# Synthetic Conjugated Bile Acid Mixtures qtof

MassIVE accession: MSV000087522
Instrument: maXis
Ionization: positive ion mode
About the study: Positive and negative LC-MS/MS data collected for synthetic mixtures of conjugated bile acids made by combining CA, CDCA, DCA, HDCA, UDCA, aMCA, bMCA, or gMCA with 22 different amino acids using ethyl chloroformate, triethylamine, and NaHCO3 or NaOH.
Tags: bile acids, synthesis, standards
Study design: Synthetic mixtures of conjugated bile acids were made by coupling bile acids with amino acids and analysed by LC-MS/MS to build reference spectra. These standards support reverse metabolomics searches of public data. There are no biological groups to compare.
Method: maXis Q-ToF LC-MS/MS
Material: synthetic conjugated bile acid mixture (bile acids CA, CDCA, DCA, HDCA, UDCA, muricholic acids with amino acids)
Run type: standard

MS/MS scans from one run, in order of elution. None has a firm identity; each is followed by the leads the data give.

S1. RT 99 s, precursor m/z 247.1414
strong (>30%): 142.0862 [C7H12NO2+] 114.0550 [C5H8NO2+] 247.1440 [C9H19N4O4+ (precursor)] 141.0661 [C6H9N2O2+]
medium (5-30%): 160.0602 [C6H10NO4+ (loss of C3H9N3)] 184.1102 [C8H14N3O2+ (loss of CH5NO2)] 201.0963 160.0978 [C7H14NO3+ (loss of C2H5N3O)] 113.0713 [C5H9N2O+] 188.0943 [C8H14NO4+ (loss of CH5N3)] 142.0493 [C6H8NO3+] 130.0971 [C5H12N3O+] 115.0577 187.1109
Interpretation: Ion C9H19N4O4+, likely [M+H]+ of C9H18N4O4; structure open. Class: Carboxylic acids and derivatives. Confidence 0.87.
Structure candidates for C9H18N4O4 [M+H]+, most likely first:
  CCOC(=O)NC(CCCN=C(N)N)C(=O)O (11%)
  CC(O)C(=O)NC(CCCNC(=N)N)C(=O)O (in silico) (4%)
  3-hydroxypropionyl arginine, N=C(NCCCC(N)C(=O)O)NC(=O)CCO (4%)
  something else (81%)

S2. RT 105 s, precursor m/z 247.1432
strong (>30%): 114.0544 [C5H8NO2+] 142.0883 [C7H12NO2+] 247.1418 [C9H19N4O4+ (precursor)] 112.0871 [C5H10N3+] 188.0949
medium (5-30%): 130.0989 [C5H12N3O+] 142.0504 [C6H8NO3+] 201.1017 175.1178 [C6H15N4O2+ (loss of C3H4O2)] 115.0597 116.0674 90.0527 187.1114 160.0640
Interpretation: Ion C9H19N4O4+, likely [M+H]+ of C9H18N4O4; structure open. Class: Carboxylic acids and derivatives. Confidence 0.88.
Structure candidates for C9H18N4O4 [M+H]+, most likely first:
  CCOC(=O)NC(CCCN=C(N)N)C(=O)O (11%)
  CC(O)C(=O)NC(CCCNC(=N)N)C(=O)O (in silico) (4%)
  3-hydroxypropionyl arginine, N=C(NCCCC(N)C(=O)O)NC(=O)CCO (4%)
  something else (81%)

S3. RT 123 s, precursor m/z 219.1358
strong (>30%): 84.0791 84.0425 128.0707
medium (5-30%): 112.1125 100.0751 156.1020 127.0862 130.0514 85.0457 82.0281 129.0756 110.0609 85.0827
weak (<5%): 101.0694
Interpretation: Ion C9H19N2O4+, likely [M+H]+ of C9H18N2O4; structure open.

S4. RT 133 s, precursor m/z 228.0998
strong (>30%): 110.0709 [C5H8N3+] 83.0574 154.0611 [C6H8N3O2+ (loss of C3H6O2)]
medium (5-30%): 93.0430 138.1064 105.9351 182.0976 128.9521 181.9519 107.0503 [C7H7O+] 167.0352 [C8H7O4+ (loss of CH7N3)] 131.0028 113.9606 177.0029
Interpretation: Ion C9H14N3O4+, likely [M+H]+ of C9H13N3O4; structure open. Class: Carboxylic acids and derivatives. Confidence 0.80.
Structure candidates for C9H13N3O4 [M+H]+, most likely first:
  2-(ethoxycarbonylamino)-3-(1H-imidazol-5-yl)propanoic acid, CCOC(=O)NC(Cc1cnc[nH]1)C(=O)O (37%)
  COCC(=O)NC(Cc1cnc[nH]1)C(=O)O (10%)
  something else (53%)

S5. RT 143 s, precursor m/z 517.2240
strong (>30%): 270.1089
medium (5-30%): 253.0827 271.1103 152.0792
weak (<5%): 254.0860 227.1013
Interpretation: Ion formula probably C18H34N6NaO10+. Class: Carboxylic acids and derivatives. Confidence 0.87.

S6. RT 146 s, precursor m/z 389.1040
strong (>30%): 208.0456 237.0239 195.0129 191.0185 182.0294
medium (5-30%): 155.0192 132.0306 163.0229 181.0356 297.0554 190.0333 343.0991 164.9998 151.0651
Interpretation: Likely calcium adduct ion: CaC11H27NO9S+. Confidence 0.53.

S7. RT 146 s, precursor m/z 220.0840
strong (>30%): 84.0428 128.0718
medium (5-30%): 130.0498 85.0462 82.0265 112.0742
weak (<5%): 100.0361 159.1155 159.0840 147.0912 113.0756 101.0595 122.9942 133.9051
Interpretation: No formula scored well. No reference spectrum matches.

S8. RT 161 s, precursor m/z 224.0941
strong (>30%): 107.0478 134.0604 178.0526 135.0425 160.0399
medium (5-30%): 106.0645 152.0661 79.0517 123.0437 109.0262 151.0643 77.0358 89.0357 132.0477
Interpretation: Losses from the precursor: C2H6O to 178.0526. Tentative formulas, best first: C11H14NO4+ 0.35. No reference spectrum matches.

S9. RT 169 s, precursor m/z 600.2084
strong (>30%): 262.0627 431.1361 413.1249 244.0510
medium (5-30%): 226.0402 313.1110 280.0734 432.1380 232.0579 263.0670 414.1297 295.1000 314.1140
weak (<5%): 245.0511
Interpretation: Tentative formulas, best first: C30H34NO12+ 0.14. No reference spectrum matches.

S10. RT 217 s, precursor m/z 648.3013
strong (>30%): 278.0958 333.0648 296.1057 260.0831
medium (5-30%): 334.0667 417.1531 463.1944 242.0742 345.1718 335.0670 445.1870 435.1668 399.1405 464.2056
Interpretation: Tentative formulas, best first: C33H46NO12+ 0.10. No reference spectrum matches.

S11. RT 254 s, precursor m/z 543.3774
strong (>30%): 543.3748 [C30H52N2NaO5+ (precursor)]
medium (5-30%): 151.0847 [C6H12N2NaO+] 531.3912 496.3510 175.1231 321.2530 110.0684 158.0938 [C9H13NNa+] 169.0982 119.0852 397.2715 503.3853 513.3417
weak (<5%): 152.0856
Interpretation: Ion C30H52N2NaO5+, likely [M+Na]+ of C30H52N2O5; structure open. Class: Steroids and steroid derivatives. This scan alone may not settle the call. Confidence 0.90.
Structure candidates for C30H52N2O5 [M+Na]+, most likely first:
  CC(CCC(=O)NCCCCC(N)C(=O)O)C1CCC2C3CCC4CC(O)CCC4(C)C3CC(O)C12C (6%)
  Lys-DCA, CC(CCC(=O)NC(CCCCN)C(=O)O)C1CCC2C3CCC4CC(O)CCC4(C)C3CC(O)C12C (4%)
  something else (90%)

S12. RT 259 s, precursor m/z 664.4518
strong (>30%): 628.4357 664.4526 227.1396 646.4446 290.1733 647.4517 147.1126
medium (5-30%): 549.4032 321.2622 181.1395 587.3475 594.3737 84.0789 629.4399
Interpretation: Losses from the precursor: H2O to 646.4446, 2 H2O to 628.4357. No formula scored well. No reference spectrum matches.

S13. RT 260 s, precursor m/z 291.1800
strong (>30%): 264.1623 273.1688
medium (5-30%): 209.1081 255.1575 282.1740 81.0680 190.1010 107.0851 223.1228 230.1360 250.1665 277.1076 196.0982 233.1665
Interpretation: Losses from the precursor: H2O to 273.1688, 2 H2O to 255.1575. No formula scored well. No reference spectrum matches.

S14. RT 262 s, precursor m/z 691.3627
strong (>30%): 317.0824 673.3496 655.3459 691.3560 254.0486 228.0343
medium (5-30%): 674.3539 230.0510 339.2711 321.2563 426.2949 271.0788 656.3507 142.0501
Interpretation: Losses from the precursor: H2O to 673.3496, 2 H2O to 655.3459. Tentative formulas, best first: C39H51N2O9+ 0.18. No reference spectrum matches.

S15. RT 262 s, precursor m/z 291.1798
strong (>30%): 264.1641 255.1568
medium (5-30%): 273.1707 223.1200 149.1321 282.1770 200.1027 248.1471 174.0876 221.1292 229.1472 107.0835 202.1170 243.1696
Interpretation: Losses from the precursor: H2O to 273.1707, 2 H2O to 255.1568. No formula scored well. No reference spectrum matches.

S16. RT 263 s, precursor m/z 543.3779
strong (>30%): 543.3771 [C30H52N2NaO5+ (precursor)]
medium (5-30%): 498.3554 [C29H49NNaO4+ (loss of CH3NO)] 526.3491 [C30H49NNaO5+ (loss of NH3)]
weak (<5%): 175.1219 482.3666 [C29H49NNaO3+ (loss of CH3NO2)] 525.3719 [C30H50N2NaO4+ (loss of H2O)] 499.3481 [C28H48N2NaO4+ (loss of C2H4O)] 483.3780 500.3840 530.3658 415.2954 525.2814 394.6874 486.3639 [C30H48NO4+ (loss of H4NNaO)]
Interpretation: Ion formula probably C30H52N2NaO5+. Class: Steroids and steroid derivatives. Confidence 0.78.
Structure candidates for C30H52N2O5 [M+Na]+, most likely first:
  Lys-CDCA, CC(CCC(=O)NC(CCCCN)C(=O)O)C1CCC2C3C(O)CC4CC(O)CCC4(C)C3CCC12C (11%)
  CC(CCC(=O)NCCCCC(N)C(=O)O)C1CCC2C3CCC4CC(O)CCC4(C)C3CC(O)C12C (7%)
  CC(CCCC(=O)NC(CCCN)C(=O)O)C1CCC2C3C(O)CC4CC(O)CCC4(C)C3CCC12C (in silico) (4%)
  something else (78%)

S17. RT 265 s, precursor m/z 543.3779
strong (>30%): 543.3776 [C30H52N2NaO5+ (precursor)]
medium (5-30%): 498.3563 [C29H49NNaO4+ (loss of CH3NO)] 526.3592
weak (<5%): 485.3735 499.3608 482.3603 [C29H49NNaO3+ (loss of CH3NO2)] 483.3680 527.3579 486.3791 170.0945 [C10H13NNa+] 500.3639 503.3857 521.3951 84.0787
Interpretation: Likely Lys-CDCA, CC(CCC(=O)NC(CCCCN)C(=O)O)C1CCC2C3C(O)CC4CC(O)CCC4(C)C3CCC12C or a close isomer (C30H52N2O5, [M+Na]+). Class: Steroids and steroid derivatives. Confidence 0.80.
Structure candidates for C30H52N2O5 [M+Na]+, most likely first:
  CC(CCC(=O)NCCCCC(N)C(=O)O)C1CCC2C3CCC4CC(O)CCC4(C)C3CC(O)C12C (21%)
  Lys-CDCA, CC(CCC(=O)NC(CCCCN)C(=O)O)C1CCC2C3C(O)CC4CC(O)CCC4(C)C3CCC12C (17%)
  Lys-DCA, CC(CCC(=O)NC(CCCCN)C(=O)O)C1CCC2C3CCC4CC(O)CCC4(C)C3CC(O)C12C (11%)
  something else (51%)

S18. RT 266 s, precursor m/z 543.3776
strong (>30%): 543.3775 [C30H52N2NaO5+ (precursor)]
medium (5-30%): 498.3562 [C29H49NNaO4+ (loss of CH3NO)] 526.3591 170.0950 [C10H13NNa+] 499.3617
weak (<5%): 482.3634 [C29H49NNaO3+ (loss of CH3NO2)] 485.3740 527.3602 110.0706 508.3569 500.3641 486.3801 503.3881 509.3600
Interpretation: Likely Lys-CDCA, CC(CCC(=O)NC(CCCCN)C(=O)O)C1CCC2C3C(O)CC4CC(O)CCC4(C)C3CCC12C or a close isomer (C30H52N2O5, [M+Na]+). Class: Steroids and steroid derivatives. Confidence 0.88.

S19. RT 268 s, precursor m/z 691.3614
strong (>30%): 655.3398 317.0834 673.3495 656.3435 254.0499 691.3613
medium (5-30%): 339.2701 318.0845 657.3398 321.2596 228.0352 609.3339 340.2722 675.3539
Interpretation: Losses from the precursor: H2O to 673.3495, 2 H2O to 655.3398. No formula scored well. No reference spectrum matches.

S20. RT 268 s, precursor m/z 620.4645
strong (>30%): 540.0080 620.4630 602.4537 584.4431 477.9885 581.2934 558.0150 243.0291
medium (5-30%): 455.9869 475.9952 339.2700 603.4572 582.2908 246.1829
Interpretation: Ion formula probably C35H62N3O6+. Much of the strong signal is not assigned to this ion.

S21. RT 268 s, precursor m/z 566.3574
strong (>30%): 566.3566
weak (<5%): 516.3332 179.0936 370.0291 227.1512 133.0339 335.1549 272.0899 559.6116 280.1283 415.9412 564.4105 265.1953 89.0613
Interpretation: The ion is C31H49N3NaO5+. Another ion of the same compound would help confirm this.

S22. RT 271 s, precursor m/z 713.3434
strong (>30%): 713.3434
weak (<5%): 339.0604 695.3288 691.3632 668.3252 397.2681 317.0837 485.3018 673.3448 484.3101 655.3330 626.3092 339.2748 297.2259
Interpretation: Losses from the precursor: H2O to 695.3288, CH3NO to 668.3252. No formula scored well. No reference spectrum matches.

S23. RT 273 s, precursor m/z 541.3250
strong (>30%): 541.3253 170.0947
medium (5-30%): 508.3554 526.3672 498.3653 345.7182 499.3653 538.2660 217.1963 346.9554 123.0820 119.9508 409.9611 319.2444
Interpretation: Ion formula probably C29H46N2NaO6+. This scan alone may not settle the call.

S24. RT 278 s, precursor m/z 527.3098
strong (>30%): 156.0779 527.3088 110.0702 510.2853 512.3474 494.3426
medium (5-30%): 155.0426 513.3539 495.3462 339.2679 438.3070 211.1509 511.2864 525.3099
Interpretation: Losses from the precursor: NH3 to 510.2853. Tentative formulas, best first: C25H43N4O8+ 0.25. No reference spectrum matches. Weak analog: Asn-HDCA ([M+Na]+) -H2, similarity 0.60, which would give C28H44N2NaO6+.

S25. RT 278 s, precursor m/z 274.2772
strong (>30%): 274.2765 [C16H36NO2+ (precursor)]
medium (5-30%): 256.2644 [C16H34NO+ (loss of H2O)] 106.0876 [C4H12NO2+] 105.0679 102.0913 [C5H12NO+] 84.0824 [C5H10N+]
weak (<5%): 84.9582 130.8929 163.0393 196.0971 229.1349 147.1202 247.0433 91.0502
Interpretation: Ion formula probably C16H36NO2+. Confidence 0.66.
Structure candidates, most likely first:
  Palmitic acid, CCCCCCCCCCCCCCCC(=O)O as [M+NH4]+ (28%)
  Lauryldiethanolamine, CCCCCCCCCCCCN(CCO)CCO as [M+H]+ (3%)
  something else (69%)

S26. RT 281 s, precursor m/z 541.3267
strong (>30%): 541.3271 [C29H46N2NaO6+ (precursor)]
medium (5-30%): 169.0606 524.3004 [C29H43NNaO6+ (loss of NH3)] 523.3229 80.9454 396.2694 394.2798
weak (<5%): 170.0894 521.3735 413.2679 152.0377 270.1081 322.8665 185.1364
Interpretation: Ion formula probably C29H46N2NaO6+. Confidence 0.80.

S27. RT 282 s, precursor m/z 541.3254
strong (>30%): 541.3267 [C29H46N2NaO6+ (precursor)]
medium (5-30%): 169.0602 523.3158 [C29H44N2NaO5+ (loss of H2O)] 526.3713 151.0503
weak (<5%): 238.0970 440.2281 395.2560 529.3268 152.0266 188.9976 110.0685 232.9158 189.0912
Interpretation: Ion formula probably C29H46N2NaO6+. This scan alone may not settle the call. Confidence 0.79.

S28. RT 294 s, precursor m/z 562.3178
strong (>30%): 562.3192 [C29H49NNaO6S+ (precursor)]
medium (5-30%): 498.3208 499.3261 397.2715 188.0366 559.3023
weak (<5%): 480.3079 414.2970 544.3054 [C29H47NNaO5S+ (loss of H2O)] 415.3043 173.0281 [C7H9O3S+] 481.3116 398.2745 147.0812 [C10H11O+]
Interpretation: Ion formula probably C29H49NNaO6S+. Confidence 0.70.

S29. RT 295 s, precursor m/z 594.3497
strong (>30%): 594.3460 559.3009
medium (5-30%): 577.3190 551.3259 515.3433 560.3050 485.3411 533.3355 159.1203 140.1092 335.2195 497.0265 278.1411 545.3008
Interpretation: Losses from the precursor: NH3 to 577.3190. By mass alone: 140.1092 C8H14NO+. No formula scored well. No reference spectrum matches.
